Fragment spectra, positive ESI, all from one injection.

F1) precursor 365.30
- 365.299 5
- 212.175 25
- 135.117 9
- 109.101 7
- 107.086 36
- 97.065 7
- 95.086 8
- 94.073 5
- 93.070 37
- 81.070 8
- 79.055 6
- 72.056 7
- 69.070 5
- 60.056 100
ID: Tentative composition C21H38N3O2+. The selected precursor is its M+1 isotope peak. Confidence 0.70. Observed at 3.2 min.

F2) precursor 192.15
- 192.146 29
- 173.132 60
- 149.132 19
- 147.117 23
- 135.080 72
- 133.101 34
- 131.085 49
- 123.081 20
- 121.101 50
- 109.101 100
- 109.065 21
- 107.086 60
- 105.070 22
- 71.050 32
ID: Small ions: 149.132 C11H17+, 147.117 C11H15+, 135.080 C9H11O+, 131.085 C10H11+, 123.081 C8H11O+, 109.101 C8H13+, 107.086 C8H11+, 105.070 C8H9+. Observed at 3.0 min.

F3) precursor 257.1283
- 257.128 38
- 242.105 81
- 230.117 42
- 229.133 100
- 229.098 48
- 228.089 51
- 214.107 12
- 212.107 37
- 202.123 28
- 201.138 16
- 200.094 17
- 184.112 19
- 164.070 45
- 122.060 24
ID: Small ions: 122.060 C7H8NO+. Observed at 3.0 min.

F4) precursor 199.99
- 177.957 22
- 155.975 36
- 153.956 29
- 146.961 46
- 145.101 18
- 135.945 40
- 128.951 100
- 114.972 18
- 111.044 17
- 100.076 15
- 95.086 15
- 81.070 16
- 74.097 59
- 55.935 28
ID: Probably not a sample metabolite as such: iron adduct ion, FeC4H13O3Cl+. Confidence 0.94. Observed at 3.0 min.

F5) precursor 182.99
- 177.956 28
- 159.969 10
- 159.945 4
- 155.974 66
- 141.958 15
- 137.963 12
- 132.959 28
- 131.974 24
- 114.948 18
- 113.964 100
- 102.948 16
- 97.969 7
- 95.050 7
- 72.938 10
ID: Likely inorganic or metal-containing ion. Confidence 0.80. Observed at 3.1 min.

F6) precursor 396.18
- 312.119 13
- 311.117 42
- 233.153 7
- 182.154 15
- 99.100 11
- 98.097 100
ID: Small ions: 98.097 C6H12N+. Observed at 3.2 min.

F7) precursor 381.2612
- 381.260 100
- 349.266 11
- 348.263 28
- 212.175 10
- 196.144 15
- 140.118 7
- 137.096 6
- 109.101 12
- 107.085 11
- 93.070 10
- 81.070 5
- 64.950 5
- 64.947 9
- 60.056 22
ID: Small ions: 140.118 C7H14N3+, 137.096 C9H13O+, 109.101 C8H13+, 107.085 C8H11+, 93.070 C7H9+, 81.070 C6H9+. Observed at 3.3 min.

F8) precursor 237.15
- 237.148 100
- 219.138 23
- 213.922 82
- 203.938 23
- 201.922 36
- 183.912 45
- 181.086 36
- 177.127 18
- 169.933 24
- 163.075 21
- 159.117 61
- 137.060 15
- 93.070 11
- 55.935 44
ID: Small ions: 159.117 C12H15+, 93.070 C7H9+. Observed at 3.1 min.

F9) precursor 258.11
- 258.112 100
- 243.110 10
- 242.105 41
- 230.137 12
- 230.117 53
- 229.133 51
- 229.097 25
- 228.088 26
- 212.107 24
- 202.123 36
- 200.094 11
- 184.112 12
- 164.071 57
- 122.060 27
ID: Small ions: 122.060 C7H8NO+. Observed at 3.0 min.

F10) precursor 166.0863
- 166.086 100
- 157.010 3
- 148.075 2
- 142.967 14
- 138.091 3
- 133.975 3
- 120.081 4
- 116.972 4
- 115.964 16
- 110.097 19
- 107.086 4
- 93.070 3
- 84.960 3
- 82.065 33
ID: Small ions: 148.075 C9H10NO+, 120.081 C8H10N+, 110.097 C7H12N+, 107.086 C8H11+, 93.070 C7H9+, 82.065 C5H8N+. Observed at 3.0 min.

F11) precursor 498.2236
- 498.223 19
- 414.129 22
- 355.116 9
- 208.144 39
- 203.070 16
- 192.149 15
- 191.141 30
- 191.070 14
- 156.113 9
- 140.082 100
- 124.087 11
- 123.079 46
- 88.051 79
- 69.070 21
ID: Small ions: 156.113 C7H14N3O+, 140.082 C6H10N3O+, 124.087 C6H10N3+, 69.070 C5H9+. Observed at 3.1 min.

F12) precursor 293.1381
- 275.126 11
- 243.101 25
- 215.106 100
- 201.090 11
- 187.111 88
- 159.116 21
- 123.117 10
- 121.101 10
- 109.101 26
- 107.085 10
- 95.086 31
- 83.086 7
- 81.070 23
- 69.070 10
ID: Small ions: 123.117 C9H15+, 109.101 C8H13+, 107.085 C8H11+, 95.086 C7H11+, 83.086 C6H11+, 81.070 C6H9+, 69.070 C5H9+. Observed at 3.3 min.

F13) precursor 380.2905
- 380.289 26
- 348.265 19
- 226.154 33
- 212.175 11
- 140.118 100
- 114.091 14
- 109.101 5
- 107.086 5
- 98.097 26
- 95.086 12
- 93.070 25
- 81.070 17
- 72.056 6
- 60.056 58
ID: Small ions: 140.118 C7H14N3+, 114.091 C6H12NO+, 107.086 C8H11+, 98.097 C6H12N+, 95.086 C7H11+, 93.070 C7H9+, 81.070 C6H9+, 72.056 C2H6N3+. Observed at 3.3 min.

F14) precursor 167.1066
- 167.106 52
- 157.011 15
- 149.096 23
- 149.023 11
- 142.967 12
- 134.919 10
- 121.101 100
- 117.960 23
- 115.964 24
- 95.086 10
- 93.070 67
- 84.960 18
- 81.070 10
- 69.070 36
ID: Small ions: 149.096 C10H13O+, 95.086 C7H11+, 93.070 C7H9+, 81.070 C6H9+, 69.070 C5H9+. Observed at 3.2 min.

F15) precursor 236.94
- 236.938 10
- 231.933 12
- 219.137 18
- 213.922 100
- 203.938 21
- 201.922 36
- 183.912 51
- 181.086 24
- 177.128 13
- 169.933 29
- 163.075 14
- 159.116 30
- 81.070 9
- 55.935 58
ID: Likely inorganic or metal-containing ion. Confidence 0.80. Observed at 3.1 min.

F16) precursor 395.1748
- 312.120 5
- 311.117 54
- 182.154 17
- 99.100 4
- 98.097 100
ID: Small ions: 98.097 C6H12N+. Observed at 3.3 min.

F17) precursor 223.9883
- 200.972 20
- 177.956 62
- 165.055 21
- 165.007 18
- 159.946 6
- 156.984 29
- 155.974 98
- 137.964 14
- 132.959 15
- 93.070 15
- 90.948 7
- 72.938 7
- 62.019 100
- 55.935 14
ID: Likely inorganic or metal-containing ion. Confidence 0.80. Observed at 3.2 min.

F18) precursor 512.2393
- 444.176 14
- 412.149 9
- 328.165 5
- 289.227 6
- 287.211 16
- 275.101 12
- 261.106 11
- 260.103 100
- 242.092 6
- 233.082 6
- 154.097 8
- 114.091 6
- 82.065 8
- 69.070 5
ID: Small ions: 154.097 C7H12N3O+, 114.091 C6H12NO+, 82.065 C5H8N+, 69.070 C5H9+. Observed at 3.1 min.

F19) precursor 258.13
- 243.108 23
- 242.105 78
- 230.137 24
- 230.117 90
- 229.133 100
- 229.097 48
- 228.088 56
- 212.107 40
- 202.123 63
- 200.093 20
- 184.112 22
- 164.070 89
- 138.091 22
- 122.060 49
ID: No annotation. Observed at 3.0 min.

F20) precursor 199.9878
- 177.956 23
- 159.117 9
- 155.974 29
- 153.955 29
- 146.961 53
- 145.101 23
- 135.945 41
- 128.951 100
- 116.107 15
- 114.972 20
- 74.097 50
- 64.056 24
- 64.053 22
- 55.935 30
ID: Probably not a sample metabolite as such: iron adduct ion, FeC5H8N2O3+. Confidence 0.96. Observed at 3.2 min.

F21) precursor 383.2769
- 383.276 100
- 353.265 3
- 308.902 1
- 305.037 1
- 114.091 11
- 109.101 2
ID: Small ions: 114.091 C6H12NO+, 109.101 C8H13+. Observed at 3.2 min.

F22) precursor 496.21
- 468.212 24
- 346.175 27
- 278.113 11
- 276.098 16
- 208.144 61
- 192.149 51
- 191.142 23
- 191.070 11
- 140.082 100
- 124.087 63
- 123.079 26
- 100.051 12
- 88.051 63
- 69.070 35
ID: Small ions: 140.082 C6H10N3O+, 124.087 C6H10N3+, 100.051 C3H6N3O+, 69.070 C5H9+. Observed at 3.0 min.

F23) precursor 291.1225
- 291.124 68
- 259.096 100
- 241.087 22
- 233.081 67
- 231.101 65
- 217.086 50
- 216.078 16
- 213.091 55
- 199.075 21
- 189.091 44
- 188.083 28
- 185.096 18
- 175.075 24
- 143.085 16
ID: Small ions: 143.085 C11H11+. Observed at 3.0 min.

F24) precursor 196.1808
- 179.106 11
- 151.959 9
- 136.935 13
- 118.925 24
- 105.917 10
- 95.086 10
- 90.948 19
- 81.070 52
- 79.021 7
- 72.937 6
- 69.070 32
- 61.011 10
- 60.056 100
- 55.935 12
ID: Small ions: 95.086 C7H11+, 81.070 C6H9+, 69.070 C5H9+. Observed at 3.2 min.

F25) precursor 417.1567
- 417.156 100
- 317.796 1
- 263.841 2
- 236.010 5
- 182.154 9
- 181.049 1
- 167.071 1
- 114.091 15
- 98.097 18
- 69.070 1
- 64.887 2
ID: Small ions: 167.071 C9H11O3+, 114.091 C6H12NO+, 98.097 C6H12N+, 69.070 C5H9+. Observed at 3.2 min.

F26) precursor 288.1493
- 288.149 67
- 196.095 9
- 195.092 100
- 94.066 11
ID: Small ions: 94.066 C6H8N+. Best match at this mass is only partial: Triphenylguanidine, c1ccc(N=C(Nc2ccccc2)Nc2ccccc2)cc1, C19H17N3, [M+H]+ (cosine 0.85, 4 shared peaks). Observed at 3.0 min.

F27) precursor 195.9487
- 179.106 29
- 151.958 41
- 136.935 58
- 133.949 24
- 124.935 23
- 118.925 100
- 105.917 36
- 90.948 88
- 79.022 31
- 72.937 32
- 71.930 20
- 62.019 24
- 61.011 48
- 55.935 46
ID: Likely inorganic or metal-containing ion. Confidence 0.80. Observed at 3.1 min.

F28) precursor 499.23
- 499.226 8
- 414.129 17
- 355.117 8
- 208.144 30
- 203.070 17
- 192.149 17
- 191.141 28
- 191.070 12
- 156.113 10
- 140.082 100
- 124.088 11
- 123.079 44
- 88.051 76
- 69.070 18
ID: Small ions: 156.113 C7H14N3O+, 140.082 C6H10N3O+, 69.070 C5H9+. Observed at 3.1 min.

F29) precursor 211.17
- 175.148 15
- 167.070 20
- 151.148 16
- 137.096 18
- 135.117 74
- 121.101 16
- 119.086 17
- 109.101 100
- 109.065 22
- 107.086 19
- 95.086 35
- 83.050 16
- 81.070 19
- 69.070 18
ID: Small ions: 151.148 C11H19+, 137.096 C9H13O+, 109.101 C8H13+, 109.065 C7H9O+, 107.086 C8H11+, 95.086 C7H11+, 83.050 C5H7O+, 81.070 C6H9+, 69.070 C5H9+. Observed at 3.0 min.

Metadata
Species: Euphorbiaceae
Mass spectrometer: Q-Exactive Plus
Preparation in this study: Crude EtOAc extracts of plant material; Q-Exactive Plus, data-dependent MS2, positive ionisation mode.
Study design: A collection of crude ethyl acetate extracts from New Caledonian Euphorbiaceae plant species, profiled by untargeted LC-MS/MS for natural product discovery and molecular networking. Each run is a different plant sample, so there is no designed comparison between conditions.
Extract: ethyl acetate
Method: Q-Exactive Plus, ddMS2, positive mode
Material: plant crude extract
Setting: New Caledonia
Data set: New Caledonian Euphorbiaceae part1
Keywords: euphorbiaceae, new-caledonia
